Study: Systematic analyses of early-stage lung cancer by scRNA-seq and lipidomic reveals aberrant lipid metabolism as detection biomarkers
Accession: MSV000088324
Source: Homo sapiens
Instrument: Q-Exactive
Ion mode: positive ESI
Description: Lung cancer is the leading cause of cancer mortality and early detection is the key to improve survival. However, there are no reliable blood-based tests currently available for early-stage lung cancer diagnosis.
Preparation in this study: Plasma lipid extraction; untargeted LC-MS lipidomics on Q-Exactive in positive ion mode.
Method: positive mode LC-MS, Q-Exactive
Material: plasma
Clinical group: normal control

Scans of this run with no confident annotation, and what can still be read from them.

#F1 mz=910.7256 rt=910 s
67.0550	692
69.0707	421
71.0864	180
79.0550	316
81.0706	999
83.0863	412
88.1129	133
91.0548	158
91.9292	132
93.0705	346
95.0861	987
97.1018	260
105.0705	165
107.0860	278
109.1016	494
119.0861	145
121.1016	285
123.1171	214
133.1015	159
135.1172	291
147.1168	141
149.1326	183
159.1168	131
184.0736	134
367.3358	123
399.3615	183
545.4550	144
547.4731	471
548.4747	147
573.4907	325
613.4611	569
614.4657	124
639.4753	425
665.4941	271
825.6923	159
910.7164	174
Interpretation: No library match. No formula scored well. Low-mass fragments fit 135.1172 C10H15+, 133.1015 C10H13+, 123.1171 C9H15+, 121.1016 C9H13+, 119.0861 C9H11+, 109.1016 C8H13+, 107.0860 C8H11+, 105.0705 C8H9+, 97.1018 C7H13+, 95.0861 C7H11+, 93.0705 C7H9+, 91.0548 C7H7+, 88.1129 C5H14N+, 83.0863 C6H11+, 81.0706 C6H9+, 79.0550 C6H7+, 71.0864 C5H11+, 69.0707 C5H9+, 67.0550 C5H7+. Possible markers: 91.0548 (benzyl or tropylium).

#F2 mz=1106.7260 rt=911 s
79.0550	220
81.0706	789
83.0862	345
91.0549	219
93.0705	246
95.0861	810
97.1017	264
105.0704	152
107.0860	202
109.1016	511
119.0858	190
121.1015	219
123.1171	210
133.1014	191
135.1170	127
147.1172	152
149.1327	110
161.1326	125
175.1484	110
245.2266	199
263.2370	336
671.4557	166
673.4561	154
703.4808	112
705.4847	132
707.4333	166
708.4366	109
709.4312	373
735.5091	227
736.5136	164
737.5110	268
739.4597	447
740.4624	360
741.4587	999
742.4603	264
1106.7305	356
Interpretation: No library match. No formula scored well. Low-mass fragments fit 149.1327 C11H17+, 147.1172 C11H15+, 135.1170 C10H15+, 133.1014 C10H13+, 123.1171 C9H15+, 121.1015 C9H13+, 119.0858 C9H11+, 109.1016 C8H13+, 107.0860 C8H11+, 105.0704 C8H9+, 97.1017 C7H13+, 95.0861 C7H11+, 93.0705 C7H9+, 91.0549 C7H7+, 83.0862 C6H11+, 81.0706 C6H9+, 79.0550 C6H7+. Possible markers: 91.0549 (benzyl or tropylium).

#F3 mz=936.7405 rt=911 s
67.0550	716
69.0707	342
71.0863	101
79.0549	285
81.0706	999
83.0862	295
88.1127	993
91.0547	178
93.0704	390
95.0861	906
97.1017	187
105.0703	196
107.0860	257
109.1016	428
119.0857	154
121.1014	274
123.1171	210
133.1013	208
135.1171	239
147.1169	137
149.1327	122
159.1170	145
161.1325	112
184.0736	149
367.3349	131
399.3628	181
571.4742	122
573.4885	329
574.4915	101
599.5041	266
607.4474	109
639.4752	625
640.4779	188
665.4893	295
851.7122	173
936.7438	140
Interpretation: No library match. No formula scored well. Low-mass fragments fit 149.1327 C11H17+, 135.1171 C10H15+, 133.1013 C10H13+, 123.1171 C9H15+, 121.1014 C9H13+, 119.0857 C9H11+, 109.1016 C8H13+, 107.0860 C8H11+, 105.0703 C8H9+, 97.1017 C7H13+, 95.0861 C7H11+, 93.0704 C7H9+, 91.0547 C7H7+, 88.1127 C5H14N+, 83.0862 C6H11+, 81.0706 C6H9+, 79.0549 C6H7+, 71.0863 C5H11+, 69.0707 C5H9+, 67.0550 C5H7+. Possible markers: 91.0547 (benzyl or tropylium).

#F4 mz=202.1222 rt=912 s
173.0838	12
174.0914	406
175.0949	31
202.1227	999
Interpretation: [M+H]+ of C13H15NO; best candidate, uncertain: 6-ethoxy-2,4-dimethylquinoline, CCOc1ccc2nc(C)cc(C)c2c1.
Fragment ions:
  202.1227 C13H16NO+ (precursor)
  174.0914 C11H12NO+ (loss of C2H4)
Ranked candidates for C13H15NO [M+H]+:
  0.67 6-ethoxy-2,4-dimethylquinoline, CCOc1ccc2nc(C)cc(C)c2c1
  0.33 other

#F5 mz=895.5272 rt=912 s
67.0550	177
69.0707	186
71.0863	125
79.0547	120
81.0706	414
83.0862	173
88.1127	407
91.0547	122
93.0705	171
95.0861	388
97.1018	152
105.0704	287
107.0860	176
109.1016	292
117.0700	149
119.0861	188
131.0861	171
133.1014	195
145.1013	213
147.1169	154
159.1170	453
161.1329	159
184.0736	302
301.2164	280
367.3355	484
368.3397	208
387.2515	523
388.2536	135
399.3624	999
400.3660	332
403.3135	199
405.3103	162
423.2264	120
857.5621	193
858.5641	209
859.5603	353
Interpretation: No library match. No formula scored well. Low-mass fragments fit 161.1329 C12H17+, 133.1014 C10H13+, 131.0861 C10H11+, 119.0861 C9H11+, 117.0700 C9H9+, 109.1016 C8H13+, 107.0860 C8H11+, 105.0704 C8H9+, 97.1018 C7H13+, 95.0861 C7H11+, 93.0705 C7H9+, 91.0547 C7H7+, 88.1127 C5H14N+, 83.0862 C6H11+, 81.0706 C6H9+, 79.0547 C6H7+, 71.0863 C5H11+, 69.0707 C5H9+, 67.0550 C5H7+.

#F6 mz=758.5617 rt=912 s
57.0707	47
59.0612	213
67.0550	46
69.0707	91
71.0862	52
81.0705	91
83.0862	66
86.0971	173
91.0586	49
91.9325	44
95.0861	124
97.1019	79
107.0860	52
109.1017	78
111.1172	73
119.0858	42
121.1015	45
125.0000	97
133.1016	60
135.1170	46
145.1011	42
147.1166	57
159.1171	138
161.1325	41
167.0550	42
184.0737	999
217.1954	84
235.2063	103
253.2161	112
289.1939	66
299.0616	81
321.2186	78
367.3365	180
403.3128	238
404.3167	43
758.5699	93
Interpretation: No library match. No formula scored well. Low-mass fragments fit 159.1171 C12H15+, 133.1016 C10H13+, 111.1172 C8H15+, 109.1017 C8H13+, 107.0860 C8H11+, 97.1019 C7H13+, 95.0861 C7H11+, 86.0971 C5H12N+, 83.0862 C6H11+, 81.0705 C6H9+, 71.0862 C5H11+, 69.0707 C5H9+, 59.0612 C2H7N2+.

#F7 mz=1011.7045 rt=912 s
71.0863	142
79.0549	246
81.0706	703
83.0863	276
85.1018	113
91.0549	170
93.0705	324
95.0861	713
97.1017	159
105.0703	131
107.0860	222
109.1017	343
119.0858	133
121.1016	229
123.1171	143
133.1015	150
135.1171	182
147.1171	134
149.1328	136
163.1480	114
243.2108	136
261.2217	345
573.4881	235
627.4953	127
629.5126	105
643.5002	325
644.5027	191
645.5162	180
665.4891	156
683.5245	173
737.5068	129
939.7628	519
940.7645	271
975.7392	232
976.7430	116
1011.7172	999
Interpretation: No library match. No formula scored well. Low-mass fragments fit 149.1328 C11H17+, 147.1171 C11H15+, 135.1171 C10H15+, 133.1015 C10H13+, 123.1171 C9H15+, 121.1016 C9H13+, 119.0858 C9H11+, 109.1017 C8H13+, 107.0860 C8H11+, 105.0703 C8H9+, 97.1017 C7H13+, 95.0861 C7H11+, 93.0705 C7H9+, 91.0549 C7H7+, 85.1018 C6H13+, 83.0863 C6H11+, 81.0706 C6H9+, 79.0549 C6H7+, 71.0863 C5H11+. Possible markers: 91.0549 (benzyl or tropylium).

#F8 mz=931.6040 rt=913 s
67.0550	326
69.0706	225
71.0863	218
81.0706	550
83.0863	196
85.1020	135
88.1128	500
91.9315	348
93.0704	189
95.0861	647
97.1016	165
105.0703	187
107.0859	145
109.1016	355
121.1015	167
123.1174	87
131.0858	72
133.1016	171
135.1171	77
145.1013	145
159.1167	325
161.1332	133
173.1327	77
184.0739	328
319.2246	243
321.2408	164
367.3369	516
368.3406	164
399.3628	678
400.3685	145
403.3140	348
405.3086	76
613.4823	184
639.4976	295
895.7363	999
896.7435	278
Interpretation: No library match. No formula scored well. Low-mass fragments fit 161.1332 C12H17+, 135.1171 C10H15+, 133.1016 C10H13+, 131.0858 C10H11+, 123.1174 C9H15+, 121.1015 C9H13+, 109.1016 C8H13+, 107.0859 C8H11+, 105.0703 C8H9+, 97.1016 C7H13+, 95.0861 C7H11+, 93.0704 C7H9+, 88.1128 C5H14N+, 85.1020 C6H13+, 83.0863 C6H11+, 81.0706 C6H9+, 71.0863 C5H11+, 69.0706 C5H9+, 67.0550 C5H7+.

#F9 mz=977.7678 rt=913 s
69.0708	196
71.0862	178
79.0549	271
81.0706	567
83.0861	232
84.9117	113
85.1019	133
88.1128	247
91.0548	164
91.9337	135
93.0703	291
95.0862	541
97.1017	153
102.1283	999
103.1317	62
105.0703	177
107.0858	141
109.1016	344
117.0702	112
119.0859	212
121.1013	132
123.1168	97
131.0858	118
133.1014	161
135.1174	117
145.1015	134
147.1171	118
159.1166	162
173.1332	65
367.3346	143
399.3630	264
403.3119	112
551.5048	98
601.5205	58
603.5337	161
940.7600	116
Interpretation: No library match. No formula scored well. Low-mass fragments fit 173.1332 C13H17+, 147.1171 C11H15+, 145.1015 C11H13+, 135.1174 C10H15+, 133.1014 C10H13+, 131.0858 C10H11+, 121.1013 C9H13+, 119.0859 C9H11+, 117.0702 C9H9+, 109.1016 C8H13+, 107.0858 C8H11+, 105.0703 C8H9+, 102.1283 C6H16N+, 97.1017 C7H13+, 95.0862 C7H11+, 93.0703 C7H9+, 91.0548 C7H7+, 88.1128 C5H14N+, 85.1019 C6H13+, 83.0861 C6H11+, 81.0706 C6H9+, 79.0549 C6H7+, 71.0862 C5H11+, 69.0708 C5H9+. Possible markers: 91.0548 (benzyl or tropylium).

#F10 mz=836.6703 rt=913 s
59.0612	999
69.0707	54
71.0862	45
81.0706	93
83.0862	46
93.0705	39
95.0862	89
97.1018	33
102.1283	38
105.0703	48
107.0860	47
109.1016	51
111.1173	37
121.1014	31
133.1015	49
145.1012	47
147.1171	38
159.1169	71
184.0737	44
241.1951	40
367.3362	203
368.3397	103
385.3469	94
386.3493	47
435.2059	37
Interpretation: Best ion formula, uncertain: C51H91NNaO6+. Another ion of the same compound would help confirm this. Much of the strong signal is not assigned to this ion.

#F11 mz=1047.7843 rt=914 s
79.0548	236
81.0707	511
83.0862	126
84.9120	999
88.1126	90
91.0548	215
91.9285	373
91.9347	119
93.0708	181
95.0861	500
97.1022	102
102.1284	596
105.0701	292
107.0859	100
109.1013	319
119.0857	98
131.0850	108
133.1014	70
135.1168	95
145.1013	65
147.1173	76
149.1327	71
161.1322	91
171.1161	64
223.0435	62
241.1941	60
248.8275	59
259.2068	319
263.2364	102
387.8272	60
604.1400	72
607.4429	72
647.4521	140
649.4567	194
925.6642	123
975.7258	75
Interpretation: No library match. No formula scored well. Low-mass fragments fit 149.1327 C11H17+, 147.1173 C11H15+, 133.1014 C10H13+, 119.0857 C9H11+, 109.1013 C8H13+, 107.0859 C8H11+, 105.0701 C8H9+, 102.1284 C6H16N+, 97.1022 C7H13+, 95.0861 C7H11+, 93.0708 C7H9+, 91.0548 C7H7+, 88.1126 C5H14N+, 83.0862 C6H11+, 81.0707 C6H9+, 79.0548 C6H7+. Possible markers: 91.0548 (benzyl or tropylium).

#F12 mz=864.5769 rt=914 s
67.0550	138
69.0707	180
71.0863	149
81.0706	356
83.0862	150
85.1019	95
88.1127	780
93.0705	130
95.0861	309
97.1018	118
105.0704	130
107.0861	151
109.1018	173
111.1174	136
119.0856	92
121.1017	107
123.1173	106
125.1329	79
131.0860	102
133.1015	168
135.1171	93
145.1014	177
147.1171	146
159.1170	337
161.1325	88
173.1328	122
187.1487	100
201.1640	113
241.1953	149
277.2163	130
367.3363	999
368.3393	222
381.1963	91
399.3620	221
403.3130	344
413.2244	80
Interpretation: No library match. No formula scored well. Low-mass fragments fit 147.1171 C11H15+, 145.1014 C11H13+, 135.1171 C10H15+, 133.1015 C10H13+, 131.0860 C10H11+, 125.1329 C9H17+, 123.1173 C9H15+, 121.1017 C9H13+, 119.0856 C9H11+, 111.1174 C8H15+, 109.1018 C8H13+, 107.0861 C8H11+, 105.0704 C8H9+, 97.1018 C7H13+, 95.0861 C7H11+, 93.0705 C7H9+, 88.1127 C5H14N+, 85.1019 C6H13+, 83.0862 C6H11+, 81.0706 C6H9+, 71.0863 C5H11+, 69.0707 C5H9+, 67.0550 C5H7+.

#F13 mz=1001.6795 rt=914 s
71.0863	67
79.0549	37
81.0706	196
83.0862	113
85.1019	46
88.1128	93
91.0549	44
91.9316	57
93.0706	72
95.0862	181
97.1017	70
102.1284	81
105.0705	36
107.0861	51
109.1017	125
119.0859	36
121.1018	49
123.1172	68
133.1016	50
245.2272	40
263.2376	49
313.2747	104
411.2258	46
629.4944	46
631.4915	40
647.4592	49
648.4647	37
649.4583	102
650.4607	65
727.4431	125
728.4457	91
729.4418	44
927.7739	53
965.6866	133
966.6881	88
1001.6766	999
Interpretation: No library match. No formula scored well. Low-mass fragments fit 133.1016 C10H13+, 123.1172 C9H15+, 121.1018 C9H13+, 119.0859 C9H11+, 109.1017 C8H13+, 107.0861 C8H11+, 105.0705 C8H9+, 102.1284 C6H16N+, 97.1017 C7H13+, 95.0862 C7H11+, 93.0706 C7H9+, 91.0549 C7H7+, 88.1128 C5H14N+, 85.1019 C6H13+, 83.0862 C6H11+, 81.0706 C6H9+, 79.0549 C6H7+, 71.0863 C5H11+. Possible markers: 91.0549 (benzyl or tropylium).

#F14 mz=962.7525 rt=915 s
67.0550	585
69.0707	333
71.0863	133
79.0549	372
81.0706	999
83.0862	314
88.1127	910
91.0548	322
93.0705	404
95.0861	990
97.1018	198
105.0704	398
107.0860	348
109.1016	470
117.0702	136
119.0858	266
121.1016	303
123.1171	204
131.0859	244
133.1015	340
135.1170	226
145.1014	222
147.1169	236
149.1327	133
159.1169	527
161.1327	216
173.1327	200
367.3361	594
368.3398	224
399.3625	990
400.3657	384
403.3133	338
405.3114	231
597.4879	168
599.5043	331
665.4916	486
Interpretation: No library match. No formula scored well. Low-mass fragments fit 149.1327 C11H17+, 145.1014 C11H13+, 135.1170 C10H15+, 133.1015 C10H13+, 131.0859 C10H11+, 123.1171 C9H15+, 121.1016 C9H13+, 119.0858 C9H11+, 117.0702 C9H9+, 109.1016 C8H13+, 107.0860 C8H11+, 105.0704 C8H9+, 97.1018 C7H13+, 95.0861 C7H11+, 93.0705 C7H9+, 91.0548 C7H7+, 88.1127 C5H14N+, 83.0862 C6H11+, 81.0706 C6H9+, 79.0549 C6H7+, 71.0863 C5H11+, 69.0707 C5H9+, 67.0550 C5H7+. Possible markers: 91.0548 (benzyl or tropylium).

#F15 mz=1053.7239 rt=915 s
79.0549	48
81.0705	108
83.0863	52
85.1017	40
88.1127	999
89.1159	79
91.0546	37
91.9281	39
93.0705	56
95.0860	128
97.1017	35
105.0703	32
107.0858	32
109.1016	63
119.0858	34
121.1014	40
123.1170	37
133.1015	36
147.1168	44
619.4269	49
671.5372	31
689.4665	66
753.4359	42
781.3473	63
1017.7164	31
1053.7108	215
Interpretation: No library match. No formula scored well. Low-mass fragments fit 109.1016 C8H13+, 95.0860 C7H11+, 93.0705 C7H9+, 88.1127 C5H14N+, 83.0863 C6H11+, 81.0705 C6H9+.

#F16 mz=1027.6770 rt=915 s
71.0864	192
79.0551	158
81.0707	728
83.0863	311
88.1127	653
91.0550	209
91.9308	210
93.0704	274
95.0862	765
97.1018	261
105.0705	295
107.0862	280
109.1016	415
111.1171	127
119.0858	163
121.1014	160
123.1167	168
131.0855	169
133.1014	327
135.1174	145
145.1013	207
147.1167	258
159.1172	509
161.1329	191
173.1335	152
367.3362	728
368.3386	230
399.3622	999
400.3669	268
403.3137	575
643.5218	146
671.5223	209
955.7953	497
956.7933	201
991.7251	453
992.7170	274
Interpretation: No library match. No formula scored well. Low-mass fragments fit 173.1335 C13H17+, 161.1329 C12H17+, 159.1172 C12H15+, 135.1174 C10H15+, 133.1014 C10H13+, 121.1014 C9H13+, 119.0858 C9H11+, 111.1171 C8H15+, 109.1016 C8H13+, 107.0862 C8H11+, 105.0705 C8H9+, 97.1018 C7H13+, 95.0862 C7H11+, 93.0704 C7H9+, 91.0550 C7H7+, 88.1127 C5H14N+, 83.0863 C6H11+, 81.0707 C6H9+, 79.0551 C6H7+, 71.0864 C5H11+. Possible markers: 91.0550 (benzyl or tropylium).
